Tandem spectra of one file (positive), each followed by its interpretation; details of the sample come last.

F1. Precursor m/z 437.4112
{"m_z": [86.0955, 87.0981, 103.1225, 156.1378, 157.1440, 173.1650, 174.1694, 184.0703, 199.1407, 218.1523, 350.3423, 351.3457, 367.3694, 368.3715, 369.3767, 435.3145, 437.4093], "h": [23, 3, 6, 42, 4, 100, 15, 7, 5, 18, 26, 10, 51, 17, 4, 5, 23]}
By mass alone: 173.1650 C9H21N2O+, 103.1225 C5H15N2+. Tentative formulas, best first: C27H53N2O2+, score 0.48. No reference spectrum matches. tR 524 s.

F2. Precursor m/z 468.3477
{"m_z": [161.0847, 188.1077, 189.0782, 190.0821, 201.1151, 204.1020, 205.1045, 216.1374, 234.1475, 466.5345], "h": [4, 3, 35, 5, 8, 100, 15, 12, 2, 2], "ann": ["", "", "C11H11NO2+•", "", "", "C12H14NO2+", "", "C14H18NO+", "", ""]}
Best ion formula, uncertain: C30H46NO3+. (p = 0.66). tR 635 s.

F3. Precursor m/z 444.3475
{"m_z": [159.1029, 187.0986, 188.1068, 189.1127, 190.0872, 216.1380, 217.1384, 218.1182, 219.1236, 234.1487, 235.1526, 444.3473], "h": [2, 3, 55, 9, 2, 99, 15, 15, 6, 100, 14, 3], "ann": ["", "", "C12H14NO+", "", "", "C14H18NO+", "", "C13H16NO2+", "", "C14H20NO2+", "", "precursor"]}
Best ion formula, uncertain: C28H46NO3+. (p = 0.62). tR 613 s.

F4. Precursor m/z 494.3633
{"m_z": [161.0937, 173.0897, 187.0353, 188.1071, 189.1107, 201.1137, 216.1383, 217.1401, 218.1171, 219.1261, 234.1487, 235.1531, 494.3681], "h": [2, 2, 3, 42, 8, 4, 100, 19, 21, 6, 98, 16, 3], "ann": ["", "", "", "C12H14NO+", "", "", "C14H18NO+", "", "C13H16NO2+", "", "C14H20NO2+", "", "precursor"]}
Best ion formula, uncertain: C32H48NO3+. (p = 0.62). tR 606 s.

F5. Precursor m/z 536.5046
{"m_z": [97.1007, 121.1009, 125.0955, 135.1180, 139.1102, 149.1321, 219.2110, 237.2211, 247.2426, 254.2475, 265.2542, 282.2784, 283.2814, 490.4989, 501.4689, 518.4937, 519.4954, 536.5015], "h": [11, 10, 9, 10, 12, 9, 13, 15, 10, 45, 14, 71, 19, 17, 16, 100, 41, 10], "ann": ["C7H13+", "C9H13+", "C8H13O+", "", "", "C11H17+", "C16H27+", "C16H29O+", "C18H31+", "C16H32NO+", "", "C18H36NO+", "", "C33H64NO+", "", "C34H64NO2+", "", "precursor"]}
Tentatively the lipid Cer 34:2;O2 (C34H65NO3, [M+H]+). (p = 0.59). tR 619 s.

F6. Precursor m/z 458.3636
{"m_z": [159.1035, 175.1094, 187.0957, 188.1069, 189.1279, 202.1219, 203.1248, 204.1036, 205.1090, 216.1385, 217.1372, 218.1176, 220.1329, 221.1389, 234.1490, 235.1510, 440.3596, 458.3587], "h": [8, 4, 8, 19, 4, 100, 21, 17, 4, 30, 6, 10, 83, 10, 26, 6, 3, 6], "ann": ["", "", "", "C12H14NO+", "C13H17O+", "C13H16NO+", "", "", "", "C14H18NO+", "", "C13H16NO2+", "C13H18NO2+", "", "C14H20NO2+", "", "", "precursor"]}
Best ion formula, uncertain: C29H48NO3+. (p = 0.76). tR 629 s.

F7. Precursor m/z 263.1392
{"m_z": [145.0901, 146.0601, 147.0690, 157.0901, 172.0756, 173.0840, 174.0901, 175.0917, 186.0899, 187.1025, 188.1064, 201.1156, 202.1216, 203.1279, 215.1298, 216.1368, 217.1431], "h": [9, 6, 4, 9, 20, 29, 18, 5, 16, 4, 13, 100, 56, 8, 5, 13, 3], "ann": ["", "C9H8NO+", "", "", "C11H10NO+", "C11H11NO+•", "", "", "", "", "C12H14NO+", "C13H15NO+•", "C13H16NO+", "", "", "", ""]}
Best ion formula, uncertain: C14H19N2O3+. (p = 0.62). tR 367 s.

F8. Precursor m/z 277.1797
{"m_z": [67.0551, 79.0548, 81.0709, 95.0846, 107.0863, 109.0652, 111.0429, 119.0856, 125.0581, 137.0157, 137.0588, 138.0638, 145.1025, 147.1174, 172.9540, 184.0705, 275.2797], "h": [3, 4, 10, 4, 3, 13, 4, 5, 4, 3, 100, 13, 4, 5, 3, 4, 3], "ann": ["", "C6H7+", "", "C7H11+", "", "C7H9O+", "", "C9H11+", "", "", "C8H9O2+", "", "", "C11H15+", "", "", ""]}
Composition C17H25O3+; not identified further. Likely class: Phenols. A better scan would help confirm this. (p = 0.96). tR 412 s.
Chance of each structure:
  0.29 6-Gingerol, CCCCCC(O)CC(=O)CCc1ccc(O)c(OC)c1 as [M+H-H2O]+
  0.23 shogaol, CCCCCC=CC(=O)CCc1ccc(O)c(OC)c1 as [M+H]+
  0.48 other

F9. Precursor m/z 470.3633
{"m_z": [188.1068, 189.1104, 216.1384, 217.1390, 218.1175, 219.1236, 234.1488, 235.1517, 470.3638], "h": [43, 7, 100, 16, 13, 5, 95, 17, 4], "ann": ["C12H14NO+", "", "C14H18NO+", "", "C13H16NO2+", "", "C14H20NO2+", "", "precursor"]}
Best ion formula, uncertain: C30H48NO3+. Another ion of the same compound would help confirm this. (p = 0.71). tR 617 s.

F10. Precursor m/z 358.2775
{"m_z": [93.0705, 105.0366, 135.1145, 163.0744, 294.2179, 294.2800, 295.2814], "h": [4, 22, 3, 11, 4, 100, 16], "ann": ["", "C4H9OS+", "", "", "", "C19H36NO+", ""]}
Best ion formula, uncertain: C20H40NO2S+. (p = 0.64). tR 435 s.
Chance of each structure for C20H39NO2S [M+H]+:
  0.12 CCCCCCC=CCCCCCCCC(=O)NCCCS(C)=O (in silico)
  0.88 other

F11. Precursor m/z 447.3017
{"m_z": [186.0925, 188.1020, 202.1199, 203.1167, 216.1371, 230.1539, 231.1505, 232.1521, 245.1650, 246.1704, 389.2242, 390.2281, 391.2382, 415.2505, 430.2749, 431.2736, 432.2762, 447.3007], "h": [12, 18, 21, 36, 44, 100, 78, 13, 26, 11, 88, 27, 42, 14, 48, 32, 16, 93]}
Mass differences fit NH3 to 430.2749, C4H8 to 391.2382. No formula scored well. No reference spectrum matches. tR 564 s.

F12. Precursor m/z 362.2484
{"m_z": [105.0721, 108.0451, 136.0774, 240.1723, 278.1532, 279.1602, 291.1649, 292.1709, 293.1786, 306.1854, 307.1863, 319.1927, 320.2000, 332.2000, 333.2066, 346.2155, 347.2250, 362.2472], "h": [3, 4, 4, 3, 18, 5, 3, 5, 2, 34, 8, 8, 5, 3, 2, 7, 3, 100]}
Mass differences fit C3H6 to 320.2000, C4H8 to 306.1854. Tentative formulas, best first: C25H32NO+, score 0.85. Top candidate: [M+H]+ of C25H31NO. Under C25H32NO+: assigned ions: 346.2155 C24H28NO+, 332.2000 C23H26NO+, 320.2000 C22H26NO+, 306.1854 C21H24NO+, 278.1532 C19H20NO+, 108.0451 C6H6NO+. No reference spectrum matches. tR 573 s.

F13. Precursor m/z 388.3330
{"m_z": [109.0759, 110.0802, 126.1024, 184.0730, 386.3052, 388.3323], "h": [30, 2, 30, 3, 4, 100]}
By mass alone: 126.1024 C6H12N3+, 109.0759 C6H9N2+. Tentative formulas, best first: C24H42N3O+, score 0.47. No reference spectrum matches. tR 415 s.

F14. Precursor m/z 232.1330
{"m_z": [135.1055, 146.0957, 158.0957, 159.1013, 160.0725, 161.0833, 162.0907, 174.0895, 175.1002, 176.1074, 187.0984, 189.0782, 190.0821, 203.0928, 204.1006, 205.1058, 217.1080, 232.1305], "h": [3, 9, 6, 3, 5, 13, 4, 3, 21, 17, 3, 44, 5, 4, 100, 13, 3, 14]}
Best ion formula, uncertain: C14H18NO2+. This spectrum alone may not be enough to confirm it. tR 614 s.

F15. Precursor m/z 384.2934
{"m_z": [95.0874, 105.0370, 109.0996, 122.0635, 137.0591, 320.2946, 321.2990, 322.3028], "h": [2, 28, 2, 7, 2, 100, 21, 3], "ann": ["", "C4H9OS+", "", "C4H12NOS+", "", "C21H38NO+", "", ""]}
Best ion formula, uncertain: C22H42NO2S+. (p = 0.58). tR 450 s.

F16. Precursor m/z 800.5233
{"m_z": [146.9813, 184.0732, 185.0766, 599.5037, 621.4850, 622.4904, 745.4770, 746.4812, 779.5427, 800.5241], "h": [11, 100, 8, 4, 10, 4, 9, 3, 4, 5], "ann": ["C2H5NaO4P+", "", "", "", "", "", "", "", "", "precursor"]}
Best ion formula, uncertain: C44H76NNaO8P+. Likely class: Glycerophospholipids. (p = 0.76). tR 569 s.

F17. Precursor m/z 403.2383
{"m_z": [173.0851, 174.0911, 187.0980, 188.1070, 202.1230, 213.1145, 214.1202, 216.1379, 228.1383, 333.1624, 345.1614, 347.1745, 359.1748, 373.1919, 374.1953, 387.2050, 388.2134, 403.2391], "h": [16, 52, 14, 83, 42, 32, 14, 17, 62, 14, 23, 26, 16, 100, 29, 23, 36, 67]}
Mass differences fit C4H8 to 347.1745. Tentative formulas, best first: C26H31N2O2+, score 0.85. Top candidate: [M+H]+ of C26H30N2O2. Under C26H31N2O2+: fragments: 387.2050 C25H27N2O2+, 373.1919 C24H25N2O2+, 359.1748 C23H23N2O2+, 347.1745 C22H23N2O2+, 228.1383 C15H18NO+, 216.1379 C14H18NO+, 202.1230 C13H16NO+, 188.1070 C12H14NO+, 174.0911 C11H12NO+. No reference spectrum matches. tR 486 s.

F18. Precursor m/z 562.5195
{"m_z": [95.0866, 109.1006, 121.1013, 135.1167, 247.2424, 263.2360, 265.2528, 280.2658, 282.2790, 283.2829, 300.2921, 516.5116, 526.4987, 527.4868, 544.5087, 545.5135, 546.5160, 562.5184], "h": [7, 9, 7, 8, 7, 12, 13, 8, 50, 10, 13, 9, 15, 20, 100, 44, 9, 15], "ann": ["", "C8H13+", "C9H13+", "C10H15+", "C18H31+", "C18H31O+", "C18H33O+", "", "C18H36NO+", "", "", "C35H66NO+", "C36H64NO+", "", "C36H66NO2+", "", "", "precursor"]}
Tentatively the lipid Cer 36:3;O2 (C36H67NO3, [M+H]+). (p = 0.52). tR 623 s.

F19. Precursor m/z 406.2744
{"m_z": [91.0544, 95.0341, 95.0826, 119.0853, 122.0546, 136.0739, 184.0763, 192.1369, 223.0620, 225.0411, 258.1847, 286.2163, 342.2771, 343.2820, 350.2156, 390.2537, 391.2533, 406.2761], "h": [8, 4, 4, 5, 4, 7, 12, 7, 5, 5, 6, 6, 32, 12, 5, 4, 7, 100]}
By mass alone: 119.0853 C9H11+, 91.0544 C7H7+. Often a marker: 91.0544 (benzyl or tropylium); isomers are possible. No formula scored well. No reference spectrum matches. tR 450 s.

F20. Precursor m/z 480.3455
{"m_z": [81.0695, 86.0956, 95.0856, 98.9848, 104.1071, 109.0999, 124.9996, 184.0734, 185.0749, 216.0634, 245.2283, 263.2362, 306.2785, 307.2817, 337.2735, 338.2776, 339.2809, 480.3452], "h": [2, 3, 5, 2, 16, 2, 5, 26, 2, 2, 2, 4, 19, 4, 100, 22, 3, 10], "ann": ["", "", "C7H11+", "", "C5H14NO+", "", "C2H6O4P+", "C5H15NO4P+", "", "", "", "C18H31O+", "", "", "C21H37O3+", "", "", "precursor"]}
Tentatively the lipid LPE O-19:1 (C24H50NO6P, [M+H]+). (p = 0.67). tR 405 s.

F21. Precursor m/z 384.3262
{"m_z": [81.0714, 95.0850, 105.0698, 106.0735, 109.1010, 120.0801, 122.0965, 123.1006, 133.1021, 148.0760, 190.1219, 204.1363, 218.1582, 232.1689, 384.3233], "h": [3, 2, 100, 8, 3, 2, 19, 2, 3, 4, 2, 4, 3, 2, 13], "ann": ["", "", "C8H9+", "", "", "", "C8H12N+", "", "", "", "", "", "", "", "precursor"]}
Ion C26H42NO+, likely [M+H]+ of C26H41NO; structure open. Likely class: Fatty Acyls. (p = 0.73). tR 547 s.

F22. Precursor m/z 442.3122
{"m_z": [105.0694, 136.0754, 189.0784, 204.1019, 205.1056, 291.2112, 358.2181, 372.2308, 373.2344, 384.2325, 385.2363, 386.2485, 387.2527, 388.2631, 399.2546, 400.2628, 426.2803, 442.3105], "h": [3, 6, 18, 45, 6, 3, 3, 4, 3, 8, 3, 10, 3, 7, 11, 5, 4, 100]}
Mass differences fit C4H8 to 386.2485. By mass alone: 136.0754 C8H10NO+, 105.0694 C8H9+. No formula scored well. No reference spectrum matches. tR 631 s.

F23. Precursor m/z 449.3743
{"m_z": [100.0390, 112.0366, 136.0770, 168.1012, 184.0723, 185.1284, 186.1343, 447.2900], "h": [5, 5, 5, 44, 8, 100, 19, 5], "ann": ["C4H6NO2+", "", "", "C9H14NO2+", "", "C9H17N2O2+", "", ""]}
Best ion formula, uncertain: C27H49N2O3+. (p = 0.50). tR 520 s.
Chance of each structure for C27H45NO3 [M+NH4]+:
  0.16 CCCCCCCCC=CCCCCCCCC(=O)NC(CO)Cc1ccc(O)cc1
  0.04 N-[3-(3,4-dihydroxyphenyl)propyl]octadec-9-enamide, CCCCCCCCC=CCCCCCCCC(=O)NCCCc1ccc(O)c(O)c1
  0.80 other

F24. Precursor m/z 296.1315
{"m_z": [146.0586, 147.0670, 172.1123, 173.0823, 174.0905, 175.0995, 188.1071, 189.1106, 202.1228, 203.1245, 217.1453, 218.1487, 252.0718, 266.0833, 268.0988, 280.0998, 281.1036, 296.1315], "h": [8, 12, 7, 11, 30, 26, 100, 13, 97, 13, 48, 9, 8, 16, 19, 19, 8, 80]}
Mass differences fit C2H4 to 268.0988. Tentative formulas, best first: C15H22NO3S+, score 0.64. Top candidate: [M+H]+ of C15H21NO3S. Under C15H22NO3S+: fragments: 280.0998 C14H18NO3S+, 202.1228 C13H16NO+, 188.1071 C12H14NO+, 174.0905 C11H12NO+, 172.1123 C12H14N+. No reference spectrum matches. tR 405 s.

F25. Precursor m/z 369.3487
{"m_z": [72.0832, 83.0913, 114.0910, 115.0962, 121.1005, 131.1174, 132.1202, 239.2399, 309.2789, 309.3325, 310.2424, 310.2834, 310.3103, 311.3140, 327.3366, 369.3438], "h": [10, 3, 100, 6, 2, 76, 5, 4, 48, 3, 4, 14, 25, 9, 8, 12], "ann": ["", "", "C6H12NO+", "", "", "C6H15N2O+", "", "", "C20H37O2+", "", "", "", "C20H40NO+", "", "C20H43N2O+", "precursor"]}
[M+H]+ of C22H44N2O2; a weak lead is CCCCCCCCCCCCCCCC(=O)NCCCCNC(C)=O or something close to it. This structure is predicted, not taken from a compound database. Likely class: Carboximidic acids and derivatives. (p = 0.76). tR 479 s.
Chance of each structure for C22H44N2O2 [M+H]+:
  0.76 CCCCCCCCCCCCCCCC(=O)NCCCCNC(C)=O (in silico)
  0.24 other

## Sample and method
Source given for the study: food metagenome
Instrument: maXis
Study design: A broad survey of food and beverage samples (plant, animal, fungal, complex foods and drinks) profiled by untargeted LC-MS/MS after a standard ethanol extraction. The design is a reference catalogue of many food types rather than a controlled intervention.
Material: Fish_based_zoo
Method: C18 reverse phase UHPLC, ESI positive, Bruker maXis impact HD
Setting: solid material, frozen
Food category: food_source_complex
Extract: ethanol-water (19:1)
Dataset: GFOP - Food - Beverage - Data set 1
MassIVE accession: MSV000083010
